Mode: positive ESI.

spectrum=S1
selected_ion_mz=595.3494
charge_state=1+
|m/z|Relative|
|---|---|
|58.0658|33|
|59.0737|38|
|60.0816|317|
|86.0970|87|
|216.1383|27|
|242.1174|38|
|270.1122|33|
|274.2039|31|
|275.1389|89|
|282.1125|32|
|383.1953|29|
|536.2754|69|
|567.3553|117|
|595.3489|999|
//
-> Precursor loses CO to 567.3553, C3H9N to 536.2754. Small ions: 86.0970 C5H12N+, 60.0816 C3H10N+, 58.0658 C3H8N+. It comes off at 299 s.

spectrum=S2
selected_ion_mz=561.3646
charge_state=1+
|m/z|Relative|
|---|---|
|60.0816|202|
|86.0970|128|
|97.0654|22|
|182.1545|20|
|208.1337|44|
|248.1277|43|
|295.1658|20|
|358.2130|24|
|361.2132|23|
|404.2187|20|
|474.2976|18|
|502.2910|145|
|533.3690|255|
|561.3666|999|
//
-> Ion formula probably C30H49N4O6+. It comes off at 300 s.
Peaks: 561.3666 = C30H49N4O6+ precursor; 533.3690 = C29H49N4O5+ (loss of CO); 502.2910 = C27H40N3O6+ (loss of C3H9N); 474.2976 = C26H40N3O5+ (loss of C4H9NO); 404.2187 = C21H30N3O5+; 361.2132 = C20H29N2O4+; 358.2130 = C20H28N3O3+; 295.1658 = C15H23N2O4+; 248.1277 = C14H18NO3+; 208.1337 = C12H18NO2+; 182.1545 = C11H20NO+; 97.0654 = C6H9O+; 86.0970 = C5H12N+; 60.0816 = C3H10N+

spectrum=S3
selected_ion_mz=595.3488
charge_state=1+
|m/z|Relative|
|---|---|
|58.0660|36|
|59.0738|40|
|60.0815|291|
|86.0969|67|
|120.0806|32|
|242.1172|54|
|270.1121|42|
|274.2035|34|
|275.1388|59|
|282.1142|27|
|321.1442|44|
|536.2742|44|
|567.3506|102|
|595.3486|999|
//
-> Precursor loses C3H9N to 536.2742. Small ions: 120.0806 C8H10N+, 86.0969 C5H12N+, 60.0815 C3H10N+, 58.0660 C3H8N+. It comes off at 301 s.

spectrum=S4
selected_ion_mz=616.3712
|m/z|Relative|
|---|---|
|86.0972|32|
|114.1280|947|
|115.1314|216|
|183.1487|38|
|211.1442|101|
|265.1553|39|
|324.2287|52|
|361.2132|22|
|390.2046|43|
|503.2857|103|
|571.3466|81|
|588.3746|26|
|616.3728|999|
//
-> C32H50N5O7+; most likely C32H49N5O7 as [M+H]+. No structure assigned. Class: Carboxylic acids and derivatives. This scan alone may not settle the call. It comes off at 301 s.
Peaks: 616.3728 = C32H50N5O7+ precursor; 571.3466 = C31H47N4O6+ (loss of CH3NO); 503.2857 = C26H39N4O6+; 324.2287 = C17H30N3O3+; 265.1553 = C14H21N2O3+; 211.1442 = C11H19N2O2+; 183.1487 = C10H19N2O+; 114.1280 = C7H16N+

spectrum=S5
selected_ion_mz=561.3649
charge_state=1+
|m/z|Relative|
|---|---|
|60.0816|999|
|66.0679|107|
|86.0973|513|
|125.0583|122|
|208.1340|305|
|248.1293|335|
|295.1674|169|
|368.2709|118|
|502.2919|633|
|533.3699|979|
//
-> Ion formula probably C30H49N4O6+. It comes off at 301 s.
Peaks: 533.3699 = C29H49N4O5+ (loss of CO); 502.2919 = C27H40N3O6+ (loss of C3H9N); 368.2709 = C23H34N3O+; 295.1674 = C18H21N3O+•; 248.1293 = C14H18NO3+; 208.1340 = C12H18NO2+; 125.0583 = C5H7N3O+•; 86.0973 = C5H12N+; 60.0816 = C3H10N+

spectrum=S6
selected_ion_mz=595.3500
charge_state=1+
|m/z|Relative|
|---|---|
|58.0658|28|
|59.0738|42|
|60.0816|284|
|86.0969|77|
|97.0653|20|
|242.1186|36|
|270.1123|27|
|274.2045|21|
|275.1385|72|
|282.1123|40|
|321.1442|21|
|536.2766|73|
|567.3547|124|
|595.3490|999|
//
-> Precursor loses CO to 567.3547, C3H9N to 536.2766. Small ions: 97.0653 C6H9O+, 86.0969 C5H12N+, 60.0816 C3H10N+, 58.0658 C3H8N+. It comes off at 302 s.

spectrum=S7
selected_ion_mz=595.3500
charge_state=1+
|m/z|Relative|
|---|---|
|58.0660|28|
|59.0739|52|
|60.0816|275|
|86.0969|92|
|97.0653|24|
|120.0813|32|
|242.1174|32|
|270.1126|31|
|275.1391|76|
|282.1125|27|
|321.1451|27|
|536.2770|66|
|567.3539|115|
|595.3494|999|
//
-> Precursor loses CO to 567.3539, C3H9N to 536.2770. Small ions: 120.0813 C8H10N+, 97.0653 C6H9O+, 86.0969 C5H12N+, 60.0816 C3H10N+, 58.0660 C3H8N+. It comes off at 303 s.

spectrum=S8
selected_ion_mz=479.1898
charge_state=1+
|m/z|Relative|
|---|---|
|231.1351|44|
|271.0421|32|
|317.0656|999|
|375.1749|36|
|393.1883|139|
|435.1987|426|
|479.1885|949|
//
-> Ion formula probably C22H32NaO10+. This scan alone may not settle the call. It comes off at 303 s.

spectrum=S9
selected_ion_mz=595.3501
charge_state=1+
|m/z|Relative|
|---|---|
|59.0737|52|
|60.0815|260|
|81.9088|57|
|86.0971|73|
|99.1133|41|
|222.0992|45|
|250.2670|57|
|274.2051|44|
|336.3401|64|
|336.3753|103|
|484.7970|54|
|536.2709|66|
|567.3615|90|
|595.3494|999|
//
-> Small ions: 86.0971 C5H12N+, 60.0815 C3H10N+. It comes off at 306 s.

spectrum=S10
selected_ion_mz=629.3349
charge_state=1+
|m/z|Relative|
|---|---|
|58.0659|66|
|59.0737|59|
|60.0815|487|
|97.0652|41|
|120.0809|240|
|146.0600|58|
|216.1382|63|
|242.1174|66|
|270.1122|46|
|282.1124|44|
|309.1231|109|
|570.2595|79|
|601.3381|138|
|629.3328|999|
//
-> Small ions: 120.0809 C8H10N+, 97.0652 C6H9O+, 60.0815 C3H10N+, 58.0659 C3H8N+. It comes off at 308 s.

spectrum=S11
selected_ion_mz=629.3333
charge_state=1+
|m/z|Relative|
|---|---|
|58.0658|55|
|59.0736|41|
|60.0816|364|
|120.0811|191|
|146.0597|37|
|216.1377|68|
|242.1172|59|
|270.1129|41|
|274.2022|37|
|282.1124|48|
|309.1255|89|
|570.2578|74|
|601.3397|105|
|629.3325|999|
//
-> Precursor loses CO to 601.3397. Small ions: 120.0811 C8H10N+, 60.0816 C3H10N+, 58.0658 C3H8N+. It comes off at 310 s.

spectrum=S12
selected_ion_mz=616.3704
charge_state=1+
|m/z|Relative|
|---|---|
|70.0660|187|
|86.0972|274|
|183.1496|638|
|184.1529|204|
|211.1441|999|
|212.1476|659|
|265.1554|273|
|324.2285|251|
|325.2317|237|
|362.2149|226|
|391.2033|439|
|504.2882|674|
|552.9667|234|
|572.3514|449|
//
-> C32H50N5O7+; most likely C32H49N5O7 as [M+H]+. No structure assigned. This scan alone may not settle the call. It comes off at 310 s.
Peaks: 504.2882 = C30H38N3O4+; 324.2285 = C17H30N3O3+; 265.1554 = C14H21N2O3+; 211.1441 = C11H19N2O2+; 183.1496 = C10H19N2O+; 86.0972 = C5H12N+; 70.0660 = C4H8N+

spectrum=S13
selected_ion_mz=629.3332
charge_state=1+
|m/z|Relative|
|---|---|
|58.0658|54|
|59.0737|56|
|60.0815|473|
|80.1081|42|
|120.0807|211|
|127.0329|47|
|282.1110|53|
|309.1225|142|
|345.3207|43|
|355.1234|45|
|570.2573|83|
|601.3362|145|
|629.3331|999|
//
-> Small ions: 120.0807 C8H10N+, 60.0815 C3H10N+, 58.0658 C3H8N+. It comes off at 311 s.

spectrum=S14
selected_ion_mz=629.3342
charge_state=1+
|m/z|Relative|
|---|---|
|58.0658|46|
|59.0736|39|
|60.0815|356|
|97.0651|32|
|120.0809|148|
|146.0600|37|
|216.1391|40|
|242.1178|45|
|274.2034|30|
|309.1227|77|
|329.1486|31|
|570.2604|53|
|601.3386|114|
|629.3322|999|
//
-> Precursor loses CO to 601.3386, C3H9N to 570.2604. Small ions: 120.0809 C8H10N+, 97.0651 C6H9O+, 60.0815 C3H10N+, 58.0658 C3H8N+. It comes off at 312 s.

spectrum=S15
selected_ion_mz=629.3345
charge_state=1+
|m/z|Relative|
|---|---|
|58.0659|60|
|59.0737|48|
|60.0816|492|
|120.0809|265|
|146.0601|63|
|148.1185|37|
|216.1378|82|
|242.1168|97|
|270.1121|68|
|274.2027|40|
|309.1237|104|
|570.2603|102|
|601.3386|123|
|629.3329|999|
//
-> Precursor loses CO to 601.3386, C3H9N to 570.2603. Small ions: 120.0809 C8H10N+, 60.0816 C3H10N+, 58.0659 C3H8N+. It comes off at 312 s.

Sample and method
Sample origin: Notocactus
Acquired on: Orbitrap Fusion
Setting: botanical garden, adult live plants
Material: leaf
Study: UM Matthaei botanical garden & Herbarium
Tags: Plant peptides
Repository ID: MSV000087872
